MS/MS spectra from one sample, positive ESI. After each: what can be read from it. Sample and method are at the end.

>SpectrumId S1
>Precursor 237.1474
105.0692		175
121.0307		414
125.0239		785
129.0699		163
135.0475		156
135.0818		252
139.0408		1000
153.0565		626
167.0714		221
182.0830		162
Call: Likely formula C14H20O3 ([M+H]+, ion C14H21O3+). Much of the strong signal is not assigned to this ion. It comes off at 3.9 min.

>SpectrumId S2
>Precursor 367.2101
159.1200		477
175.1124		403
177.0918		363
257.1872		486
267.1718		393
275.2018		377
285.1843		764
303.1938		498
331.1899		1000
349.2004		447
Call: The ion is C20H31O6+. It comes off at 3.9 min.

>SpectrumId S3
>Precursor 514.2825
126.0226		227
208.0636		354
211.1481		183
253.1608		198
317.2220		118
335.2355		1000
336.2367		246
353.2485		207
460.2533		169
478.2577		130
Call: Likely formula C26H43NO7S ([M+H]+, ion C26H44NO7S+). It comes off at 3.9 min.

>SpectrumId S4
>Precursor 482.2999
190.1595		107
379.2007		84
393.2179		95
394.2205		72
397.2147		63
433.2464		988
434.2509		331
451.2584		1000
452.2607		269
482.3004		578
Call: Tentative composition C28H40N3O4+. It comes off at 4.0 min.

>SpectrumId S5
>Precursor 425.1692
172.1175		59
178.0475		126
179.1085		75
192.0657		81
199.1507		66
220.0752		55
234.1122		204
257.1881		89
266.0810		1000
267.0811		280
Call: Tentative composition C23H25N2O6+. Estimated probability 0.81. It comes off at 4.0 min.
Peak formulas, by exact mass: 267.0811 = C20H11O+ (C3H14N2O5 lost); 266.0810 = C16H12NO3+ (C7H13NO3 lost); 234.1122 = C13H16NO3+ (C10H9NO3 lost); 220.0752 = C15H10NO+; 192.0657 = C10H10NO3+

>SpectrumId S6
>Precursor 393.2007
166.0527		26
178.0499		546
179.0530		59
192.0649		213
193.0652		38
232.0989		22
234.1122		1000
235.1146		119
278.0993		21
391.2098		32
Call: Tentative composition C20H29N2O6+. Estimated probability 0.66. It comes off at 4.0 min.
Peak formulas, by exact mass: 234.1122 = C13H16NO3+ (C7H13NO3 lost); 192.0649 = C10H10NO3+; 178.0499 = C9H8NO3+

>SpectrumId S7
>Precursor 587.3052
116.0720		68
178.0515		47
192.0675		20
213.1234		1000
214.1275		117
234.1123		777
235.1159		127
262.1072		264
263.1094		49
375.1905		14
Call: Tentative composition C30H43N4O8+. Another ion of the same compound would help confirm this. Estimated probability 0.88. It comes off at 4.0 min.
Peak formulas, by exact mass: 262.1072 = C14H16NO4+; 234.1123 = C13H16NO3+; 213.1234 = C10H17N2O3+

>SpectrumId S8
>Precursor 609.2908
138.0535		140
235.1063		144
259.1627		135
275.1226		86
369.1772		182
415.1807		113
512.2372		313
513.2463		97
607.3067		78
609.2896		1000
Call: Likely formula C30H42N4O8 ([M+Na]+, ion C30H42N4NaO8+). A better scan would help confirm this. Estimated probability 0.74. It comes off at 4.0 min.
Peak formulas, by exact mass: 609.2896 = precursor; 275.1226 = C9H20N2NaO6+; 259.1627 = C10H24N2NaO4+; 235.1063 = C10H16N2NaO3+; 138.0535 = C5H9NNaO2+

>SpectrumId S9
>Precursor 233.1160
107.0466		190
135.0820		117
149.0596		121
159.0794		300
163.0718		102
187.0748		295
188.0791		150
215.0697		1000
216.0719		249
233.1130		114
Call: Tentative composition C14H17O3+. A better scan would help confirm this. Much of the strong signal is not assigned to this ion. It comes off at 4.0 min.

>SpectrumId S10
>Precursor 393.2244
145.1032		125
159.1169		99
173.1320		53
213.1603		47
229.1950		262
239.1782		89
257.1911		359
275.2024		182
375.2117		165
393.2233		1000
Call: Likely formula C20H34O6 ([M+Na]+, ion C20H34NaO6+). Estimated probability 0.77. It comes off at 4.1 min.
Ranked candidates for C20H34O6 [M+Na]+: grayanotoxin III, CC1(O)CC23CC(O)C4(O)C(CC(O)C4(C)C)C(C)(O)C2CCC1C3O (18%); CC1(O)CC23CC1CCC2C(C)(O)C1CC(O)C(C)(C)C1(O)C(O)C3O (4%); CC1(O)C2CCC3(O)CC2(CC(O)C2(O)C1CC(O)C2(C)C)CC3(C)O (4%); CC1CCC2C(C)(CO)C(O)CCC2(C)C12CCC(CO)(CC(=O)O)O2 (3%); not listed (71%)
Peak formulas, by exact mass: 393.2233 = precursor; 275.2024 = C18H27O2+ (C2H7NaO4 lost); 257.1911 = C18H25O+ (C2H9NaO5 lost); 229.1950 = C17H25+ (C3H9NaO6 lost); 173.1320 = C13H17+; 159.1169 = C12H15+

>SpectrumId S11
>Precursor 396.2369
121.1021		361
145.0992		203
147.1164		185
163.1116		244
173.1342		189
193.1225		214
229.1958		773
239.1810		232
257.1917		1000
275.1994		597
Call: Tentative composition C21H34NO6+. Estimated probability 0.85. It comes off at 4.1 min.
Peak formulas, by exact mass: 257.1917 = C18H25O+ (C3H9NO5 lost); 239.1810 = C18H23+ (C3H11NO6 lost); 229.1958 = C17H25+ (C4H9NO6 lost); 193.1225 = C12H17O2+; 163.1116 = C11H15O+; 147.1164 = C11H15+; 121.1021 = C9H13+

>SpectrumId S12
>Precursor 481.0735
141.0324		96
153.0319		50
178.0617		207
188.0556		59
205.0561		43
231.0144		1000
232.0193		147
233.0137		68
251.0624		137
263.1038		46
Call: Likely formula C20H20N2O8S2 ([M+H]+, ion C20H21N2O8S2+). Estimated probability 0.77. It comes off at 4.1 min.
Ranked candidates for C20H20N2O8S2 [M+H]+: Gliovirin, COc1ccc(C2SSC34CC56OC5C=CC(O)C6ON3C(=O)C2NC4=O)c(O)c1OC (17%); COc1ccc(C2SC3NC(=O)C4(CC56OC5C=CC(O)C6ON4C3=O)S2)c(O)c1OC (6%); not listed (77%)
Peak formulas, by exact mass: 263.1038 = C13H15N2O4+; 251.0624 = C12H13NO3S+•; 141.0324 = C2H9N2O3S+

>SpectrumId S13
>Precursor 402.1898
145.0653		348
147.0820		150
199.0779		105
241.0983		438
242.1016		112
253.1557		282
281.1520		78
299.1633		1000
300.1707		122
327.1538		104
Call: Tentative composition C22H28NO6+. The call may need more than this one scan. Estimated probability 0.52. It comes off at 4.1 min.
Peak formulas, by exact mass: 299.1633 = C19H23O3+ (C3H5NO3 lost); 145.0653 = C10H9O+

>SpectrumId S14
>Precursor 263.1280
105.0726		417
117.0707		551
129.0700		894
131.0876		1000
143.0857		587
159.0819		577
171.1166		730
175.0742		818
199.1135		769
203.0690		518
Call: Likely formula C15H18O4 ([M+H]+, ion C15H19O4+). It comes off at 4.2 min.

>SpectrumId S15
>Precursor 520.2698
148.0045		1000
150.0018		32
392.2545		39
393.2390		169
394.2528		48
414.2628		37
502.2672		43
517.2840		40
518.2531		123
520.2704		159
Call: Likely formula C26H43NO6S ([M+Na]+, ion C26H43NNaO6S+). Likely class: Steroids and steroid derivatives. Estimated probability 0.81. It comes off at 4.2 min.
Peak formulas, by exact mass: 520.2704 = precursor; 394.2528 = C24H37NNaS+ (C2H6O6 lost); 148.0045 = C2H7NNaO3S+

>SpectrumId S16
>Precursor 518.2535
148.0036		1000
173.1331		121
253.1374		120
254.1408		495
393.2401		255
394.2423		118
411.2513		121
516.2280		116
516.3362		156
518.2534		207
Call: Tentative composition C26H41NNaO6S+. Estimated probability 0.79. It comes off at 4.3 min.
Peak formulas, by exact mass: 518.2534 = precursor; 411.2513 = C24H36NaO4+ (C2H5NO2S lost); 393.2401 = C24H34NaO3+ (C2H7NO3S lost); 173.1331 = C13H17+

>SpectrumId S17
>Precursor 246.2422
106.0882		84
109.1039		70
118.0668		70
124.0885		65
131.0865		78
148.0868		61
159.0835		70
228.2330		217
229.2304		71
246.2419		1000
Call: Tentative composition C14H32NO2+. It comes off at 4.3 min.

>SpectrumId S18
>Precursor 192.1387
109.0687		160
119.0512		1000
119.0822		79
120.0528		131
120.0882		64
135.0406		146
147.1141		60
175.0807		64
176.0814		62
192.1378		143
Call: The ion is C12H18NO+. Much of the strong signal is not assigned to this ion. It comes off at 4.5 min.

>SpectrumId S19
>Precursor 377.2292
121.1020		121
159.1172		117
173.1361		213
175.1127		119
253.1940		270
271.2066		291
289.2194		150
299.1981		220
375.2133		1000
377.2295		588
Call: Tentative composition C20H34NaO5+. It comes off at 4.5 min.

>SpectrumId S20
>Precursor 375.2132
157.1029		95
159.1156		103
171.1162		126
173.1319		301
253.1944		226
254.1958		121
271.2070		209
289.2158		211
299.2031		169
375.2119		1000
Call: No confident match or formula. It comes off at 4.5 min.

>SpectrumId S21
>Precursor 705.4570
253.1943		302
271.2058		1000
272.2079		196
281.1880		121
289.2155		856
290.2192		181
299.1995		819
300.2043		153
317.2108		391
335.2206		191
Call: Tentative composition C40H65O10+. Another ion of the same compound would help confirm this. Estimated probability 0.73. It comes off at 4.5 min.
Peak formulas, by exact mass: 335.2206 = C20H31O4+; 317.2108 = C20H29O3+; 299.1995 = C20H27O2+; 289.2155 = C19H29O2+; 271.2058 = C19H27O+; 253.1943 = C19H25+

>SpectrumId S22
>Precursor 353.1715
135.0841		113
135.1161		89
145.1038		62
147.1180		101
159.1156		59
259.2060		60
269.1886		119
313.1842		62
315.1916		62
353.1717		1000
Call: Tentative composition C20H26NaO4+. It comes off at 4.5 min.

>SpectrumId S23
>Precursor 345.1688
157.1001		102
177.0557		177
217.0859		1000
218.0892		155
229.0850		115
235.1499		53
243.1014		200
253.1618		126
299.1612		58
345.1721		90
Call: The ion is C20H25O5+. A better scan would help confirm this. Estimated probability 0.97. It comes off at 4.6 min.
Peak formulas, by exact mass: 345.1721 = precursor; 243.1014 = C15H15O3+ (C5H10O2 lost); 217.0859 = C13H13O3+ (C7H12O2 lost); 177.0557 = C10H9O3+ (C10H16O2 lost)

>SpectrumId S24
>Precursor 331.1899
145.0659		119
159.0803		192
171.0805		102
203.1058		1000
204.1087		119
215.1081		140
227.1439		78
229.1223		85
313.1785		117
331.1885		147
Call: The ion is C20H27O4+. It comes off at 4.6 min.

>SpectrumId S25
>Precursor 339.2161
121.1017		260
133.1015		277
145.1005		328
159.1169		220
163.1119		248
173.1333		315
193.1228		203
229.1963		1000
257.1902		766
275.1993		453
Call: Likely formula C19H30O5 ([M+H]+, ion C19H31O5+). A better scan would help confirm this. Estimated probability 0.79. It comes off at 4.6 min.
Peak formulas, by exact mass: 257.1902 = C18H25O+ (CH6O4 lost); 229.1963 = C17H25+ (C2H6O5 lost); 193.1228 = C12H17O2+ (C7H14O3 lost); 173.1333 = C13H17+ (C6H14O5 lost); 163.1119 = C11H15O+ (C8H16O4 lost); 159.1169 = C12H15+ (C7H16O5 lost); 145.1005 = C11H13+ (C8H18O5 lost); 133.1015 = C10H13+; 121.1017 = C9H13+

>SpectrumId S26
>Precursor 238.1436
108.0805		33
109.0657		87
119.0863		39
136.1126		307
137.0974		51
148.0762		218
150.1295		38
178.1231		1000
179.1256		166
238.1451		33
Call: Likely formula C13H19NO3 ([M+H]+, ion C13H20NO3+). Estimated probability 0.83. It comes off at 4.6 min.
Peak formulas, by exact mass: 238.1451 = precursor; 178.1231 = C11H16NO+ (C2H4O2 lost); 148.0762 = C9H10NO+ (C4H10O2 lost); 136.1126 = C9H14N+ (C4H6O3 lost); 109.0657 = C7H9O+ (C6H11NO2 lost)

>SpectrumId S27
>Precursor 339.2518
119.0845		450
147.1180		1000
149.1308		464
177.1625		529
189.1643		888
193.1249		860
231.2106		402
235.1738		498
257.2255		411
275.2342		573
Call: Likely formula C20H34O4 ([M+H]+, ion C20H35O4+). It comes off at 4.6 min.

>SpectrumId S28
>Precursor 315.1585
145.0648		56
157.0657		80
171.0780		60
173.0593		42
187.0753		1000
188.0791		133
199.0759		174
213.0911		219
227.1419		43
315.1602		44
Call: [M+H]+ of C19H22O4; best candidate, uncertain: CC(=O)c1ccc2c(c1)C(=O)CC1C(C)(C(=O)O)CCCC21C. Likely class: Prenol lipids. Estimated probability 0.60. It comes off at 4.6 min.
Ranked candidates for C19H22O4 [M+H]+: CC(=O)c1ccc2c(c1)C(=O)CC1C(C)(C(=O)O)CCCC21C (60%); not listed (40%)
Peak formulas, by exact mass: 315.1602 = precursor; 213.0911 = C14H13O2+ (C5H10O2 lost); 199.0759 = C13H11O2+ (C6H12O2 lost); 187.0753 = C12H11O2+ (C7H12O2 lost); 173.0593 = C11H9O2+ (C8H14O2 lost); 157.0657 = C11H9O+ (C8H14O3 lost); 145.0648 = C10H9O+ (C9H14O3 lost)

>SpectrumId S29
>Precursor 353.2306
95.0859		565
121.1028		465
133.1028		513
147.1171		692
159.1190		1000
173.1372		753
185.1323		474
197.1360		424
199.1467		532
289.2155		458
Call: The ion is C20H33O5+. A better scan would help confirm this. It comes off at 4.7 min.

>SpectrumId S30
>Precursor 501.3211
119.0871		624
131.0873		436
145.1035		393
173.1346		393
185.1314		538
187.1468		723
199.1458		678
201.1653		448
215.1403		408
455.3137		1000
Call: The ion is C30H45O6+. It comes off at 4.8 min.

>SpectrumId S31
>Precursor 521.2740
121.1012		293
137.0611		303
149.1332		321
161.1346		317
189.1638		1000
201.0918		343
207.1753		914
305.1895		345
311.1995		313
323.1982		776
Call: Likely formula C28H40O9 ([M+H]+, ion C28H41O9+). Estimated probability 0.84. It comes off at 4.8 min.
Peak formulas, by exact mass: 311.1995 = C21H27O2+; 207.1753 = C14H23O+; 201.0918 = C13H13O2+; 189.1638 = C14H21+; 149.1332 = C11H17+; 121.1012 = C9H13+

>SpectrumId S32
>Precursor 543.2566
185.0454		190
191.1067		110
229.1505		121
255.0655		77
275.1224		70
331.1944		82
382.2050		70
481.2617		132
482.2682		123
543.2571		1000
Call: The ion is C28H40NaO9+. Another ion of the same compound would help confirm this. It comes off at 4.8 min.

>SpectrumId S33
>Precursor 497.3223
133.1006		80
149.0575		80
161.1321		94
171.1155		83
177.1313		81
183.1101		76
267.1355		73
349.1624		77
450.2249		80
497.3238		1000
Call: Tentative composition C29H46NaO5+. It comes off at 4.9 min.

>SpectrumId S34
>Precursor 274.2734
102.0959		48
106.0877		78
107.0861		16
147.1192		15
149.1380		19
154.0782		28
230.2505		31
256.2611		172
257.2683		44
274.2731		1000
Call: Tentative composition C16H36NO2+. It comes off at 4.9 min.

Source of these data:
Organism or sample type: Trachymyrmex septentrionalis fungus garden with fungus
Mass spectrometer: maXis
Study design: Fungus gardens of the ant Trachymyrmex septentrionalis colonized with the fungal strain JKS1884 were deconstructed into many sub-samples and extracted for metabolomics. The design maps chemistry across fungus garden pieces, with ants, blanks and standards as controls.
Sample metadata: method: C18 reverse phase, ESI positive, maXis Q-TOF; extract: dichloromethane-methanol 2:1; material: fungus garden; strain: JKS1884
Data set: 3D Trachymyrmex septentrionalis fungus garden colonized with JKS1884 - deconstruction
